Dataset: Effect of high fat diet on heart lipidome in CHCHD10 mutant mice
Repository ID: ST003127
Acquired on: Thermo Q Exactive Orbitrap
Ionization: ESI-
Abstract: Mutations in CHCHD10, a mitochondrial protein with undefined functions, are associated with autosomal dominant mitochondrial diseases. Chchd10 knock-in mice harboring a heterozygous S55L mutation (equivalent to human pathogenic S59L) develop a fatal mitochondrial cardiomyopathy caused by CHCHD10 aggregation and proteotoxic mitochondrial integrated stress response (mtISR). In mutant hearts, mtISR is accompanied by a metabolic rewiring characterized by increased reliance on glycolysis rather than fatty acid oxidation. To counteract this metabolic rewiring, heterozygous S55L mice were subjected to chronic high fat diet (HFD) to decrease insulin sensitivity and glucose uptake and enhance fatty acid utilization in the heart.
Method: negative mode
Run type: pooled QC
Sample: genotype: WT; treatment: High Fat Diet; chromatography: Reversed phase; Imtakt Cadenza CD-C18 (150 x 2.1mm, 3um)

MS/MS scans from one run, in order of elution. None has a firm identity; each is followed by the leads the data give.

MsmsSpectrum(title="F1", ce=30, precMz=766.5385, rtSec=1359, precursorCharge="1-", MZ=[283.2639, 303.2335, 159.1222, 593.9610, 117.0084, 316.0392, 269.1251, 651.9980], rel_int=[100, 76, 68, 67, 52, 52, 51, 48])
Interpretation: Ion C43H77NO8P-, likely [M-H]- of C43H78NO8P; structure open.

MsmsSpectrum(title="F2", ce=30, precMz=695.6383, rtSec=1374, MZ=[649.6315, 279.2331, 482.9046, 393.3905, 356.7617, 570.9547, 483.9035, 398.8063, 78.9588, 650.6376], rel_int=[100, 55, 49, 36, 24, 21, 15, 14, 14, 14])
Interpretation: The ion is C43H84NO5-. What was isolated is the M+1 isotope of that ion.

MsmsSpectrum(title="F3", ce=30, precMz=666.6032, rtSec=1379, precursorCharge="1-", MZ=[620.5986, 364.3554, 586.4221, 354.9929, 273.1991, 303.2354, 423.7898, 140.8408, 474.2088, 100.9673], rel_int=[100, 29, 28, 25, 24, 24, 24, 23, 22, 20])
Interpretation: The ion is C41H80NO5-. A better scan would help confirm this. Much of the strong signal is not assigned to this ion.

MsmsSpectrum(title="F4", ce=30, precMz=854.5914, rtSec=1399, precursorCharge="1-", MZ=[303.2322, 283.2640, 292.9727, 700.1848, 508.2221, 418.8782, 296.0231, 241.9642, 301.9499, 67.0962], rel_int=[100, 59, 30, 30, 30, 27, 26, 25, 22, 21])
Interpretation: Probably PC 38:4, C46H84NO8P, as [M+HCOO]-.

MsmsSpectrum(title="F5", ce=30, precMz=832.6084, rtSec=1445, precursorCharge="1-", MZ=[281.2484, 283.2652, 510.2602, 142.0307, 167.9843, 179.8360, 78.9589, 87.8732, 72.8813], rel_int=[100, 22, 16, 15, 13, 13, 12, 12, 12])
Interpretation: Ion C45H87NO10P-, likely [M+HCOO]- of C44H86NO8P; structure open. Estimated probability 0.89.
Fragment ions: 281.2484 C18H33O2-; 78.9589 O3P-

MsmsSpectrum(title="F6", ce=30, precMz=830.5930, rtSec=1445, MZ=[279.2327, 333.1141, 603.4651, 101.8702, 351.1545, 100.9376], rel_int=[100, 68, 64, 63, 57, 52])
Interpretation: The ion is C45H85NO10P-. A better scan would help confirm this.

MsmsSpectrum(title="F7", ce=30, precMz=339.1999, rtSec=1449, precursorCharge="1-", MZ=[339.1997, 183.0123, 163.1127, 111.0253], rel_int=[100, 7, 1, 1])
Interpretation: Ion C19H31O3S-, likely [M-H]- of C19H32O3S; structure open. Estimated probability 0.70.
Fragment ions: 339.1997 C19H31O3S- (precursor); 183.0123 C8H7O3S- loss of C11H24; 163.1127 C11H15O- loss of C8H16O2S

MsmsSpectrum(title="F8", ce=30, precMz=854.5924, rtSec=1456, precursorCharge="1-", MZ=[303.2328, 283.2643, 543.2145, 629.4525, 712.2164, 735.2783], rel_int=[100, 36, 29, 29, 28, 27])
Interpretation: Probably PC 38:4, C46H84NO8P, as [M+HCOO]-. Estimated probability 0.77.
Fragment ions: 303.2328 C20H31O2-; 283.2643 C18H35O2-

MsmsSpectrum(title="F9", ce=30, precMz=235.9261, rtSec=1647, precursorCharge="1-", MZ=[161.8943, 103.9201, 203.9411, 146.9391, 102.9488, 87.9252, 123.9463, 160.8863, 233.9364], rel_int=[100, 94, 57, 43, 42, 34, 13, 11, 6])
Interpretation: Likely inorganic or metal-containing ion. Estimated probability 0.80.

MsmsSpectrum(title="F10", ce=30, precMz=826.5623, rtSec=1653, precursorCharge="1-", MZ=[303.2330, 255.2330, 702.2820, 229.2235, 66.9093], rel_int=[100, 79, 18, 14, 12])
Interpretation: Tentatively the lipid PC 36:4 (C44H80NO8P, [M+HCOO]-). Estimated probability 0.52.
Fragment ions: 303.2330 C20H31O2-; 255.2330 C16H31O2-

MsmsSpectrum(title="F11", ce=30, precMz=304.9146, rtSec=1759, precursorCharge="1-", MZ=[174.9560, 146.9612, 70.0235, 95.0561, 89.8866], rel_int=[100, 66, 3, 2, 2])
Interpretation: Likely inorganic or metal-containing ion. Estimated probability 0.65.
